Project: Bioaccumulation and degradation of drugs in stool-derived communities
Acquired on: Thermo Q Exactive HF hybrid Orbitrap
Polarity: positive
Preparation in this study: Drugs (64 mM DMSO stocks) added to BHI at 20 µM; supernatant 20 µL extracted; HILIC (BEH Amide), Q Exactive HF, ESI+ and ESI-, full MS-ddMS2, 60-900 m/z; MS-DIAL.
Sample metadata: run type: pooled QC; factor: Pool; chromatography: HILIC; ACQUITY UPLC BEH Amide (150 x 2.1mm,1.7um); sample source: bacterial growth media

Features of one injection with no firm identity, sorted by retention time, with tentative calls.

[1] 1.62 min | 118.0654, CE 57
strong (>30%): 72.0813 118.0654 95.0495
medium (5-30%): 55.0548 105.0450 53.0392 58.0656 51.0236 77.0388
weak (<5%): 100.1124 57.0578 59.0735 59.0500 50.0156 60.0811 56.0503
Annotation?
The ion is C8H8N+. This scan alone may not settle the call. Some main peaks are unassigned, so the spectrum may be mixed. The spectrum may be mixed.

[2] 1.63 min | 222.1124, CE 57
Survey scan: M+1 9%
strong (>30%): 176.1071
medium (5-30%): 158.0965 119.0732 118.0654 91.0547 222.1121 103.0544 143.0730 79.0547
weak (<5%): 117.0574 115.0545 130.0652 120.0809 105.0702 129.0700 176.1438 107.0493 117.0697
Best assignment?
Tentatively 2-(2-oxopropylamino)-3-phenylpropanoic acid, CC(=O)CNC(Cc1ccccc1)C(=O)O (C12H15NO3, [M+H]+). Likely class: Carboxylic acids and derivatives. Estimated probability 0.65.
Structure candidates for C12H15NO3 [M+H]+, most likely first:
2-(2-oxopropylamino)-3-phenylpropanoic acid, CC(=O)CNC(Cc1ccccc1)C(=O)O: 65%
none of these: 35%
Annotated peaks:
79.0547 C6H7+
91.0547 C7H7+
103.0544 C8H7+
118.0654 C8H8N+
119.0732 C8H9N+•
158.0965 C11H12N+ (loss of CH2O2 + H2O)
176.1071 C11H14NO+ (loss of CH2O2)
222.1121 C12H16NO3+ precursor

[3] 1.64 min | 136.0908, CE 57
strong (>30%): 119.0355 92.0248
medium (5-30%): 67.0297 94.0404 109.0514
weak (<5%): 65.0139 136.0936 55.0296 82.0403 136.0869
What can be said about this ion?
Formula: undetermined. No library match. The spectrum may be mixed.

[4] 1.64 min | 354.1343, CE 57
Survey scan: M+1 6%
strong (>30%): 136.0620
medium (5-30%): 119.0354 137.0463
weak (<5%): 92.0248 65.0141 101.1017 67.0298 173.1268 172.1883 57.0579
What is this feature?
Small ions: 137.0463 C5H5N4O+, 136.0620 C5H6N5+, 119.0354 C5H3N4+. Often a marker: 136.0620 (protonated adenine); isomers are possible. Formula: undetermined. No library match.

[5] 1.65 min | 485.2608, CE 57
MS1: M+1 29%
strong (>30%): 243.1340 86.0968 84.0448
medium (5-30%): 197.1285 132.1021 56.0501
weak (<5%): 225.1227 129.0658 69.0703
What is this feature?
Best ion formula, uncertain: C22H37N4O8+. Likely class: Carboxylic acids and derivatives. Estimated probability 0.90.
Annotated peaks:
56.0501 C3H6N+
84.0448 C4H6NO+
86.0968 C5H12N+
132.1021 C6H14NO2+
197.1285 C10H17N2O2+
243.1340 C11H19N2O4+

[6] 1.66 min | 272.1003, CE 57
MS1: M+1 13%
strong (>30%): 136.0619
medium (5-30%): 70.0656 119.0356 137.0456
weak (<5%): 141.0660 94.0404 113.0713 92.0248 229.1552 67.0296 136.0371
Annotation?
Small ions: 136.0619 C5H6N5+, 119.0356 C5H3N4+, 70.0656 C4H8N+. Often a marker: 136.0619 (protonated adenine); isomers are possible. Formula: undetermined. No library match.

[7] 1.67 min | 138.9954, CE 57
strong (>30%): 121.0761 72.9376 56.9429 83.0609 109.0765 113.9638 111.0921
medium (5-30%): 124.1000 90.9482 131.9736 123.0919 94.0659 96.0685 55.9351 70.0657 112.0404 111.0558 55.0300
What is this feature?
Formula: undetermined. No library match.

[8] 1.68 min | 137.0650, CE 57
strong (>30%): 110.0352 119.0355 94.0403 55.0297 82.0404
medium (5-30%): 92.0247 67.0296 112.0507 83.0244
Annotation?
Best ion formula, uncertain: C5H6N5+. What was isolated is the M+1 isotope of that ion. Estimated probability 0.51. The spectrum may be mixed.
